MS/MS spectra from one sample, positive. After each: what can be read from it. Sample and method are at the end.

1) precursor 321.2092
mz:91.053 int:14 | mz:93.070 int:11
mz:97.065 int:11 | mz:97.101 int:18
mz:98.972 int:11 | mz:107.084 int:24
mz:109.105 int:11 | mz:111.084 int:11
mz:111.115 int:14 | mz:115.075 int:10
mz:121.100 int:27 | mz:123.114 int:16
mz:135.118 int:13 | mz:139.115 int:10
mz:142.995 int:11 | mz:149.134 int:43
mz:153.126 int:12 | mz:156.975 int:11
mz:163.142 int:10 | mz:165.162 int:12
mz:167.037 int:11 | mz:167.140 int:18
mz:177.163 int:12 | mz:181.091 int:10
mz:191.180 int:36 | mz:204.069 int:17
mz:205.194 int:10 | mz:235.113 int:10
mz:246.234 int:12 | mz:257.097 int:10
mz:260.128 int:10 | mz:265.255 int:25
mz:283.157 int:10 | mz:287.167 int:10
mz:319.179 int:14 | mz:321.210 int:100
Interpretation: Fragments with one fitting formula: 163.142 C7H19N2O2+, 111.115 C8H15+, 97.101 C7H13+, 93.070 C7H9+. No formula scored well. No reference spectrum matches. It comes off at 699 s.

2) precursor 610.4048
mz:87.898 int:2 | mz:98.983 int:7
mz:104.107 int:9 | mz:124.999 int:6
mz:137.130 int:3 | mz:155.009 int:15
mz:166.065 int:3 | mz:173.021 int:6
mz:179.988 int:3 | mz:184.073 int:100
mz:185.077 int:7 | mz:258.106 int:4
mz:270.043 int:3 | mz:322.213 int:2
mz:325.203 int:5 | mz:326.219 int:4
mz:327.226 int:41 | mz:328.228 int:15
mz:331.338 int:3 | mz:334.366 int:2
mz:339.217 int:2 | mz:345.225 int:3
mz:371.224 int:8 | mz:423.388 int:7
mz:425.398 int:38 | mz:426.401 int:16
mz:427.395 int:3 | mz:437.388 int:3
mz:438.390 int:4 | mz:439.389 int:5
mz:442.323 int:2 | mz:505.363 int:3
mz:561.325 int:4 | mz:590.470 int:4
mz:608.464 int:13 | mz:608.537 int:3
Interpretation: Tentatively the lipid LPS 24:0 (C30H60NO9P, [M+H]+). It comes off at 702 s.
Peak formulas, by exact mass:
98.983 = H4O4P+
104.107 = C5H14NO+
124.999 = C2H6O4P+
155.009 = C3H8O5P+
173.021 = C3H10O6P+
184.073 = C5H15NO4P+
327.226 = C15H36O5P+
425.398 = C27H53O3+

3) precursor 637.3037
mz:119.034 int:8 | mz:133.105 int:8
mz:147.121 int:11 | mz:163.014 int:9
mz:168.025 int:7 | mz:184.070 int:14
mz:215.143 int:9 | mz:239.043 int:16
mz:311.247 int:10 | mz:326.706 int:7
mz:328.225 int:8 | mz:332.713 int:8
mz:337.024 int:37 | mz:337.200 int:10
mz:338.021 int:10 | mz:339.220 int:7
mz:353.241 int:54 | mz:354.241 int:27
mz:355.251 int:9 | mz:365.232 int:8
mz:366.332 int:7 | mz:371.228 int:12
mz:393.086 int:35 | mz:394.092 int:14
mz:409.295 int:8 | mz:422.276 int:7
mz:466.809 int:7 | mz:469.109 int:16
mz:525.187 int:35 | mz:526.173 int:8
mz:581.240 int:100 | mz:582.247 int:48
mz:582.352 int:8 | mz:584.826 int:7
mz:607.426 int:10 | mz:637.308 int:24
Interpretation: Ion formula probably C23H46N6NaO13+. This scan alone may not settle the call. It comes off at 705 s.
Chance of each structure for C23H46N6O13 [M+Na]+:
Neomycin, NCC1OC(OC2C(CO)OC(OC3C(O)C(N)CC(N)C3OC3OC(CN)C(O)C(O)C3N)C2O)C(N)C(O)C1O: 28%
other: 72%
Peak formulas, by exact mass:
215.143 = C15H19O+
339.220 = C13H31N4O6+
469.109 = C11H22N6NaO13+
581.240 = C19H38N6NaO13+ (C4H8 lost)

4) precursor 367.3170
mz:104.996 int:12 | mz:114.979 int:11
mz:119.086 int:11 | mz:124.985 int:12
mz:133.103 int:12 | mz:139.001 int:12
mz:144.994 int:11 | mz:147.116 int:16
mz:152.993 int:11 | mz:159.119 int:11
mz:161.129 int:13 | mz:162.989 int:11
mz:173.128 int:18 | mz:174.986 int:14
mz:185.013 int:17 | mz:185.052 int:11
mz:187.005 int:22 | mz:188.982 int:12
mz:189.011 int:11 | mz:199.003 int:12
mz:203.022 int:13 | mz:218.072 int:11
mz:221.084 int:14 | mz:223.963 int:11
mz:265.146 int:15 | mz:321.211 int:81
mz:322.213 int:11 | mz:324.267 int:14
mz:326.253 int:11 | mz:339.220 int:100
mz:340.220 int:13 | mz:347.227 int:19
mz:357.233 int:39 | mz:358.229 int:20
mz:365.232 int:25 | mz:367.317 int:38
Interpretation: Fragments with one fitting formula: 147.116 C11H15+, 119.086 C9H11+. No formula scored well. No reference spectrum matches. It comes off at 708 s.

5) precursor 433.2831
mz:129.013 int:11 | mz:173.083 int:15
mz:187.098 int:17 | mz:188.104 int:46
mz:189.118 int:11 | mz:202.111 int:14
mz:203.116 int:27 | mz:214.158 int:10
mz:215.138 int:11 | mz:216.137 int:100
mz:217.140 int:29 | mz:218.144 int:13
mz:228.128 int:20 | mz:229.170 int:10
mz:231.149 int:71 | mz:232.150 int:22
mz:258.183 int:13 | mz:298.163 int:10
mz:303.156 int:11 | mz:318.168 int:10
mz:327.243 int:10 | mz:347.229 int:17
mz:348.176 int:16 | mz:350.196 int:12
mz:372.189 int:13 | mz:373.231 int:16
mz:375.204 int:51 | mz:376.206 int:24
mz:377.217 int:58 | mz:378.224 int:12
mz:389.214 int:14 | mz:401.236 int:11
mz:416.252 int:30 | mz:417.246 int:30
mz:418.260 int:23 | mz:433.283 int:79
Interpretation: Ion formula probably C28H37N2O2+. This scan alone may not settle the call. It comes off at 730 s.

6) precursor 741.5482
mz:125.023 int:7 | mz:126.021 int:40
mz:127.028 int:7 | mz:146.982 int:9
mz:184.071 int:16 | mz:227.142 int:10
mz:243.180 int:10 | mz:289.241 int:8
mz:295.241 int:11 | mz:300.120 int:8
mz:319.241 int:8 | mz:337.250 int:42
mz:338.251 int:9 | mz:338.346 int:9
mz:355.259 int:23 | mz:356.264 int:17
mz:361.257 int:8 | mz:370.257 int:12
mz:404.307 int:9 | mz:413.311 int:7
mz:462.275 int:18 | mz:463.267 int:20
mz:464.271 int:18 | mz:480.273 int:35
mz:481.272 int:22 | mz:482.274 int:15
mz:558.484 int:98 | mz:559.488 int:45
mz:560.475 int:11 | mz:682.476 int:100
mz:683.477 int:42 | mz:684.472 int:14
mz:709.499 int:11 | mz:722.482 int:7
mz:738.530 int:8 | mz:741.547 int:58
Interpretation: Ion formula probably C39H79N2NaO7P+. It comes off at 742 s.
Peak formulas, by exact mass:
146.982 = C2H5NaO4P+
227.142 = C16H19O+
682.476 = C36H70NNaO7P+ (C3H9N lost)
741.547 = C39H79N2NaO7P+ (precursor)

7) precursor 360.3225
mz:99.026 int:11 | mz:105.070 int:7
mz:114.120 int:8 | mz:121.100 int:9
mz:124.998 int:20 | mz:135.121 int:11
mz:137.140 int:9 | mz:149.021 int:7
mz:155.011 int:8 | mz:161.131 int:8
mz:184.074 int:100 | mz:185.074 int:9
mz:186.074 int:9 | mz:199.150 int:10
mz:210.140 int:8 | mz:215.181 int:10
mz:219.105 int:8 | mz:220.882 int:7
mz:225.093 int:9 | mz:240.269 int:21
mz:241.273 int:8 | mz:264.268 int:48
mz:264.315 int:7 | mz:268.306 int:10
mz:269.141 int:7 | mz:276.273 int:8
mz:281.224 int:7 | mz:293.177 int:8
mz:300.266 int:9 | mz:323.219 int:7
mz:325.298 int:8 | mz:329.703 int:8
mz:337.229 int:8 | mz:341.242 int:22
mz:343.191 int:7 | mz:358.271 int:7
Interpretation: Fragments with one fitting formula: 105.070 C8H9+. Ranked ion formulas (unconfirmed): C24H42NO+ (score 0.21, explains 36%). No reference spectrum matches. It comes off at 743 s.

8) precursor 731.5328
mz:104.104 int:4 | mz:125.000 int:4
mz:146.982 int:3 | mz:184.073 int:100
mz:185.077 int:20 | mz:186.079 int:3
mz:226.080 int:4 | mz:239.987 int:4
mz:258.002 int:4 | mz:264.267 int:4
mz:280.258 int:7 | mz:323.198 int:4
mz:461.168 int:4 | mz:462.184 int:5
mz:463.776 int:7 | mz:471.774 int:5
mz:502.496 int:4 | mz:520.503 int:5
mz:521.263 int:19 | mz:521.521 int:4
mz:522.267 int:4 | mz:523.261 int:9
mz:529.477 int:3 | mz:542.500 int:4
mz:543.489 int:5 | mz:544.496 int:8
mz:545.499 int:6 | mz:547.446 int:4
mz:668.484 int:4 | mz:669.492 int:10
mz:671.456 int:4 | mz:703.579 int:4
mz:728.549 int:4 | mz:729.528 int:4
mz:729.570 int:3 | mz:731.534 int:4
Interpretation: Ion formula probably C39H76N2O8P+. It comes off at 756 s.
Peak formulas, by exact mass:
184.073 = C5H15NO4P+
669.492 = C37H70N2O6P+ (C2H6O2 lost)
671.456 = C37H68O8P+ (C2H8N2 lost)
731.534 = C39H76N2O8P+ (precursor)

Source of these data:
Organism: Mus musculus
Acquired on: maXis
Preparation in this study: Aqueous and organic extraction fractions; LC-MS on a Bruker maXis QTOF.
Extract: aqueous
Data set: Mouse dataset
Keywords: Mouse
